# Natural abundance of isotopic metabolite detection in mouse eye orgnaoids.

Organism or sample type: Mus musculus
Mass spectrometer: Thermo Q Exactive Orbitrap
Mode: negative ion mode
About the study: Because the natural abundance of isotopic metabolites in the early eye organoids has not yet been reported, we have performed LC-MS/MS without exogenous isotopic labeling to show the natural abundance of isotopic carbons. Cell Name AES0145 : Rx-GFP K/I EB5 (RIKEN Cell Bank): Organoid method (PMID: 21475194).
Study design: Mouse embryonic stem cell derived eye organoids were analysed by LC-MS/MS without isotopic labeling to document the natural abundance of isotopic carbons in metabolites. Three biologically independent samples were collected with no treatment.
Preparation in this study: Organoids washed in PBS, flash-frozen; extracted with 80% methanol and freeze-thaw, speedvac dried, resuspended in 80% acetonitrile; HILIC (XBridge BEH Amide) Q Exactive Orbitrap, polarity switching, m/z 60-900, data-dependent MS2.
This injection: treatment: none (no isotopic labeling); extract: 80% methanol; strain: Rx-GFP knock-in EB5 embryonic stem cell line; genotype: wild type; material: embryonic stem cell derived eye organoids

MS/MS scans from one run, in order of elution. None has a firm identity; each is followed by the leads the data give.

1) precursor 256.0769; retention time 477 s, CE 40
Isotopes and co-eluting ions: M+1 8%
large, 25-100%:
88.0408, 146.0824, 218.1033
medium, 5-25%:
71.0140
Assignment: Likely pantothenic acid, CC(C)(CO)C(O)C(=O)NCCC(=O)O (C9H17NO5, [M+Cl]-). Likely class: Organooxygen compounds. What was isolated is the M+2 isotope of that ion. (p = 0.86)

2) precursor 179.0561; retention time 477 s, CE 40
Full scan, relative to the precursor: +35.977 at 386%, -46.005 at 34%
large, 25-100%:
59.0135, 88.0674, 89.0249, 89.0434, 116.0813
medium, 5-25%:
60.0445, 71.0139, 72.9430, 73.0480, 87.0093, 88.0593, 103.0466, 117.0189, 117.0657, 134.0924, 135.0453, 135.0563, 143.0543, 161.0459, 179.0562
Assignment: Composition C6H11O6-; not identified further. Some main peaks are unassigned, so the spectrum may be mixed.

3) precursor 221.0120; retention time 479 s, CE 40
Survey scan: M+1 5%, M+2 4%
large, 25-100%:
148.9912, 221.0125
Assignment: Likely metal adduct ion. (p = 0.58)

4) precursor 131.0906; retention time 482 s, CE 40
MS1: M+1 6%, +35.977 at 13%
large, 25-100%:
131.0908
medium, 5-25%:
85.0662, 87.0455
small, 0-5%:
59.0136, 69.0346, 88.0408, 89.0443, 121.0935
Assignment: Ion C6H12NO2-, likely [M-H]- of C6H13NO2; structure open. What was isolated is the M+1 isotope of that ion. (p = 0.83)

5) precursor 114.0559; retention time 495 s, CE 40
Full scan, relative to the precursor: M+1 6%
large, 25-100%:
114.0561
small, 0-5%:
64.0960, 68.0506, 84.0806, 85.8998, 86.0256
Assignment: Composition C5H8NO2-; not identified further.

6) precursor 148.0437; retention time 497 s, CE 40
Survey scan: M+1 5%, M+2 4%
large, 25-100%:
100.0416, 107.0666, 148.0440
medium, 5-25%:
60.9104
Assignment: Ion C5H10NO2S-, likely [M-H]- of C5H11NO2S; structure open.

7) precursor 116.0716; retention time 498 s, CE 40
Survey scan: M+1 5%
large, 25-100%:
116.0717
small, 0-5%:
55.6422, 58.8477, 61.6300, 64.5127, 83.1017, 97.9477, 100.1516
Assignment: Composition C5H10NO2-; not identified further. This scan alone may not settle the call.

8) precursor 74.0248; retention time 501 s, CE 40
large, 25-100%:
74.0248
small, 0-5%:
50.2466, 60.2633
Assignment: Tentative composition C2H4NO2-. Possibly formed in the source.

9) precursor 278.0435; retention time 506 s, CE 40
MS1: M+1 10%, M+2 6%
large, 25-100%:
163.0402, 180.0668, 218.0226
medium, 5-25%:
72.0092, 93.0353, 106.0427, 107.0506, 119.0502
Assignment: Precursor loses C2H4O2 to 218.0226, H3PO4 to 180.0668. Formula candidates: C9H13NO7P- 0.85. If right, neutral C9H14NO7P, [M-H]-. If C9H13NO7P-: fragments: 218.0226 C7H9NO5P-, 180.0668 C9H10NO3-, 119.0502 C8H7O-, 107.0506 C7H7O-, 93.0353 C6H5O-, 72.0092 C2H2NO2-. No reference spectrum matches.

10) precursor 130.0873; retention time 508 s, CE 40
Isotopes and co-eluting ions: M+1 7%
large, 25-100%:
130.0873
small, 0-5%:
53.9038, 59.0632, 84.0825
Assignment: Composition C6H12NO2-; not identified further.

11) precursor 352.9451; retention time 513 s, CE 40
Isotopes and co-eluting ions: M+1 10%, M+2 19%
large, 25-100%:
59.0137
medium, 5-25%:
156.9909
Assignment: Likely salt cluster ion: C6H12O10PK2-. (p = 0.93)

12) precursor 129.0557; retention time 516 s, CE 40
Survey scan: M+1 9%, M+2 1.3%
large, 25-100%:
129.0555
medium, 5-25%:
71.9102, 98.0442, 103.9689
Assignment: Composition C6H9O3-; not identified further.

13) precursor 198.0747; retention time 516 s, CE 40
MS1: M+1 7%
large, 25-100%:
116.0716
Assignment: Ion C7H13NNaO4-, likely [M-H+HCOONa]- of C6H13NO2; structure open. This ion alone may not settle the call. (p = 0.84).
Annotated peaks: 116.0716 = C5H10NO2- (C2H3NaO2 lost)

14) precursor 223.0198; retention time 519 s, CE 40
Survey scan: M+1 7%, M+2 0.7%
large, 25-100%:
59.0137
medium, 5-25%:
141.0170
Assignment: Likely salt cluster ion: C6H9O6Na2-. (p = 0.97)

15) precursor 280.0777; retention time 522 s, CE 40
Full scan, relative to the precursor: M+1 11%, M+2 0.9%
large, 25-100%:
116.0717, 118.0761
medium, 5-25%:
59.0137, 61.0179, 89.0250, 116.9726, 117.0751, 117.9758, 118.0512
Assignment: By mass alone: 118.0512 C4H8NO3-, 59.0137 C2H3O2-. No formula scored well. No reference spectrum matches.

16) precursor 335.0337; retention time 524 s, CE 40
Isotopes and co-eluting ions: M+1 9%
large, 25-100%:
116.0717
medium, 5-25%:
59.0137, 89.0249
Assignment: By mass alone: 116.0717 C5H10NO2-, 89.0249 C3H5O3-, 59.0137 C2H3O2-. No formula scored well. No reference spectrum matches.

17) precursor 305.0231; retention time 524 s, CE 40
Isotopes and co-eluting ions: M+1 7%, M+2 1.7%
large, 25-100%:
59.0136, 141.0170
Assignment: Likely salt cluster ion: C8H12O8Na3-. (p = 0.97)

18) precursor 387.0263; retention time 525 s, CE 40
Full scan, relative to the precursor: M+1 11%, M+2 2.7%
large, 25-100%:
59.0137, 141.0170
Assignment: Likely salt cluster ion: C10H15O10Na4-. (p = 0.95)

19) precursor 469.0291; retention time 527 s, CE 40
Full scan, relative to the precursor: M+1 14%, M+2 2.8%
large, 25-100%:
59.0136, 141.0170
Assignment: Likely salt cluster ion: C12H18O12Na5-. (p = 0.92)
